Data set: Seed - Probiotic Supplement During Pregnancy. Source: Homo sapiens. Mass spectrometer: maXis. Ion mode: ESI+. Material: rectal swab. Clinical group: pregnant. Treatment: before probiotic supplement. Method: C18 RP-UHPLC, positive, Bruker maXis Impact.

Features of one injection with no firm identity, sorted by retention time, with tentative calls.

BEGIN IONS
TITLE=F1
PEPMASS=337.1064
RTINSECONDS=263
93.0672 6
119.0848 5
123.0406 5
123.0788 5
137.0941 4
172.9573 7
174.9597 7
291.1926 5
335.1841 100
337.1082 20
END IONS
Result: Ion formula C18H18NaO5+; adduct and structure open. Another ion of the same compound would help confirm this. Much of the strong signal is not assigned to this ion.

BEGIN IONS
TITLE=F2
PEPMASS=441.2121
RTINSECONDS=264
83.0840 4 C6H11+
97.0970 2
105.0696 4 C8H9+
107.0820 2
111.0753 4
125.0941 7 C6H14NaO+
135.0829 2
157.0840 4 C6H14NaO3+
159.0984 2
171.1022 3 C9H15O3+
197.0772 7 C8H14NaO4+
211.0938 14 C9H16NaO4+
231.1214 5
245.1371 6
253.1072 12
254.1090 2
267.0909 2
267.1200 8
438.2502 2
438.2851 4
439.2624 7
441.2115 100 C20H34NaO9+ precursor
END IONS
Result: Ion formula probably C20H34NaO9+.

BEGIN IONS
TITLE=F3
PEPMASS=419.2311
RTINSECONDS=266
83.0844 21 C6H11+
97.0999 19 C7H13+
107.0848 10 C8H11+
111.0788 31 C7H11O+
125.0952 50 C8H13O+
139.0747 10 C8H11O2+
153.0899 9 C9H13O2+
157.0850 55 C8H13O3+
171.1005 38 C9H15O3+
172.1020 6
175.0960 11 C8H15O4+
189.1120 12 C9H17O4+
213.1117 91 C11H17O4+
214.1162 11
227.1275 100 C12H19O4+
228.1306 13
231.1214 33 C11H19O5+
245.1381 45 C12H21O5+
246.1429 6
383.2072 19 C20H31O7+ (loss of 2 H2O)
401.2187 31 C20H33O8+ (loss of H2O)
402.2208 7
END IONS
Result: Ion formula probably C20H35O9+.

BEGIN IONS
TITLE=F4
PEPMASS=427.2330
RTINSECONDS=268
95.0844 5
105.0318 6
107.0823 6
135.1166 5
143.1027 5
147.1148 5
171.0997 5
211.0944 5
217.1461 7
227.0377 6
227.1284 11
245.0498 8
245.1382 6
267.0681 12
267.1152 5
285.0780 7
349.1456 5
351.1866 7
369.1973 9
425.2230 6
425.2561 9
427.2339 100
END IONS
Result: Ion formula probably C20H36NaO8+. A better scan would help confirm this.

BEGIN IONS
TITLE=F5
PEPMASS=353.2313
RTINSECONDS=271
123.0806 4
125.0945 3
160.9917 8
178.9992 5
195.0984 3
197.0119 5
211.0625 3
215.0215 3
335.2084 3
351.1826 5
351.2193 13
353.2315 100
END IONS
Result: Ion formula probably C18H34NaO5+. A better scan would help confirm this.

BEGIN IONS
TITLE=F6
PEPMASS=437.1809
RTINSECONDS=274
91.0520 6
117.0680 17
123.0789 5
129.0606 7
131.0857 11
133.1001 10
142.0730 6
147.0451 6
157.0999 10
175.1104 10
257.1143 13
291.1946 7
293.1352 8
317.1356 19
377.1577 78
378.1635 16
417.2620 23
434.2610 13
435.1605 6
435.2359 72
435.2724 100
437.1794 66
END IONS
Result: Ion C20H30NaO9+, likely [M+Na]+ of C20H30O9; structure open.

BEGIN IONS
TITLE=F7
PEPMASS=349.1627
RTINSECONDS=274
107.0849 5
109.0617 5 C5H10NaO+
111.0777 6 C5H12NaO+
121.0983 9
123.0421 6 C5H8NaO2+
149.0931 6 C8H14NaO+
193.0836 8 C9H14NaO3+
233.0774 27 C11H14NaO4+
267.1245 6 C14H19O5+ (loss of C3H7NaO)
293.2085 6
347.1483 20
347.1765 13
349.1621 100 C17H26NaO6+ precursor
END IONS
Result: Ion formula probably C17H26NaO6+.

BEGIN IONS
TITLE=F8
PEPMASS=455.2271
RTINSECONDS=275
97.0994 2 C7H13+
125.0950 5
135.0793 1
149.0596 1 C9H9O2+
153.0895 1
171.1012 7
189.1124 3 C9H17O4+
211.0936 25 C9H16NaO4+
212.0966 3
227.0624 2
227.1261 2
245.1374 10
267.1197 22 C12H20NaO5+
268.1220 2
285.1173 1 C10H21O9+
452.2759 1
453.2721 1
455.2268 100 C21H36NaO9+ precursor
END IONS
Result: Ion formula probably C21H36NaO9+.

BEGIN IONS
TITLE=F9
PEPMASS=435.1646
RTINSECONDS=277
97.0988 3
125.0944 12 C6H14NaO+
131.0843 3
133.0997 4
139.0498 3
142.0773 2
157.1018 2 C12H13+
171.1023 8 C9H15O3+
175.1109 14
176.1160 2
189.1106 3 C9H17O4+
193.1215 2
227.1270 10
235.1316 19
245.1378 9
317.1347 6 C16H22NaO5+
347.1117 2
377.1572 17
378.1642 2
433.2223 6
433.2560 5
435.1632 100 C20H28NaO9+ precursor
END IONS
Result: Ion formula probably C20H28NaO9+. A better scan would help confirm this.

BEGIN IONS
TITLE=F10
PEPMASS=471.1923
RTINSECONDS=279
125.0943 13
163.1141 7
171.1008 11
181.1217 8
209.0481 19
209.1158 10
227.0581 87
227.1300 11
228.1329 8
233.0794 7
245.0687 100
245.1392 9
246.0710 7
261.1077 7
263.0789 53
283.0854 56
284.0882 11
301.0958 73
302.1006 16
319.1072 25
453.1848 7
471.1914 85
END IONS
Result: Ranked ion formulas (unconfirmed): C20H31N4O7S+ (100% of fragment height).

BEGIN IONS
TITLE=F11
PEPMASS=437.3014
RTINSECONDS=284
97.1009 4 C7H13+
109.0990 3
123.0536 53
124.0557 6
125.0937 4
133.0976 3 C5H13N2O2+
141.0645 55 C6H9N2O2+
142.0666 4
147.0793 2 C10H11O+
175.1109 2 C12H15O+
317.1368 9
377.1578 4
419.2899 10 C24H39N2O4+ (loss of H2O)
420.2946 3
434.2617 4
435.2695 24
437.3015 100 C24H41N2O5+ precursor
END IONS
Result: Ion formula probably C24H41N2O5+. A better scan would help confirm this.

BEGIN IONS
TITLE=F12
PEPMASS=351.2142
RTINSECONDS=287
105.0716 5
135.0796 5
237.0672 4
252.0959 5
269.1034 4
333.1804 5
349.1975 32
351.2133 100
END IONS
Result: Ion formula probably C18H32NaO5+. A better scan would help confirm this.

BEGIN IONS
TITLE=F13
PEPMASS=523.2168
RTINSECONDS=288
109.0627 4 C5H10NaO+
117.0677 13
118.0752 7
121.0636 4
143.0853 12 C11H11+
157.0994 5
159.1133 7
183.1161 8
201.1267 23
202.1293 5
223.1057 9
283.1274 9
343.1510 25 C18H24NaO5+
403.1712 35
404.1724 8
463.1952 89 C22H32NaO9+ (loss of C2H4O2)
464.1969 24
520.3015 9
521.3063 21
521.3355 17
523.2156 100 C24H36NaO11+ precursor
END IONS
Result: Ion C24H36NaO11+, likely [M+Na]+ of C24H36O11; structure open.

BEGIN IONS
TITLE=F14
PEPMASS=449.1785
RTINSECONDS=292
97.0995 6 C7H13+
121.1000 4
125.0951 8
139.1110 8
149.0589 3
171.1008 4
185.1165 6
189.1116 3 C9H17O4+
203.1273 4 C10H19O4+
227.1264 13
233.0763 2 C11H14NaO4+
241.1431 8
245.1370 2
259.1527 7
333.0931 30 C15H18NaO7+
334.0986 4
351.2134 3
411.2324 2
429.2442 4
447.2337 6
447.2659 6
449.1779 100 C21H30NaO9+ precursor
END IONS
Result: Ion formula probably C21H30NaO9+. A better scan would help confirm this.

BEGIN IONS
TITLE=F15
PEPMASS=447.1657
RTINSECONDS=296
105.0309 17
105.0682 11 C8H9+
109.0999 15 C8H13+
149.0223 26 C8H5O3+
149.0583 88 C9H9O2+
150.0585 10
151.1085 8
163.0756 14 C10H11O2+
167.1049 7
229.0669 100 C17H9O+
233.0698 12
261.1500 10 C16H21O3+
267.0562 11
327.1421 78 C16H23O7+
328.1414 16
335.1773 8
423.0518 10
428.2942 9
445.2357 24
445.3142 55
END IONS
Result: Ion formula probably C23H27O9+. Likely class: Benzene and substituted derivatives. A better scan would help confirm this.
Ranked candidates for C23H26O9 [M+H]+: O=C(OCCOCCOCCOCCOC(=O)c1ccccc1C(=O)O)c1ccccc1 (in silico): 0.10 | O=C(OCCOCCOC(=O)c1ccccc1C(=O)OCCOCCO)c1ccccc1 (in silico): 0.05 | something else: 0.85
